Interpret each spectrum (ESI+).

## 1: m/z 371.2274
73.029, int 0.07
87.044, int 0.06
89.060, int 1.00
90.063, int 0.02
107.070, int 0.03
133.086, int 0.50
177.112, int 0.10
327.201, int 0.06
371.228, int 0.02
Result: [M+H]+ of C16H34O9, probably Octaethylene glycol, OCCOCCOCCOCCOCCOCCOCCOCCO. Likely class: Organooxygen compounds. (p = 0.73). Eluted at 26 s.
Candidates for C16H34O9 [M+H]+, with the chance of each: Octaethylene glycol, OCCOCCOCCOCCOCCOCCOCCOCCO 0.73 | something else 0.27

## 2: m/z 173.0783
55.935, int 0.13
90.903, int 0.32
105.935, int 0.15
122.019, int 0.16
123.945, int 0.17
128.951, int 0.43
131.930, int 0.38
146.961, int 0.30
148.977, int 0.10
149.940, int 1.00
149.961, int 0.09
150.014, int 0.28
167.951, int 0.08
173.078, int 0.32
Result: The ion is C6H14NaO4+. This ion alone may not settle the call. Much of the strong signal is not assigned to this ion. Eluted at 26 s.

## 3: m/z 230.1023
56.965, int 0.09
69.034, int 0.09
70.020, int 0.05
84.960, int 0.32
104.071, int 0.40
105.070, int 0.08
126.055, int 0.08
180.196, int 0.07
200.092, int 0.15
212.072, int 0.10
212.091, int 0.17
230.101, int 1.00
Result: Losses from the precursor: H2O to 212.091, CH2O to 200.092. The ion is C10H16NO5+. A better scan would help confirm this. (p = 0.95). Eluted at 26 s.

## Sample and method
Mass spectrometer: Q Exactive
Study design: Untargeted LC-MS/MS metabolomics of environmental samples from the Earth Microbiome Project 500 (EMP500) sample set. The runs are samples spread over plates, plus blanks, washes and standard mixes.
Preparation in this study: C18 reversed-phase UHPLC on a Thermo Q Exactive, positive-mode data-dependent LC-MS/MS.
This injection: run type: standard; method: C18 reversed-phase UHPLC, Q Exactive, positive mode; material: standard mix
Dataset: EMP 500 Metabolomics
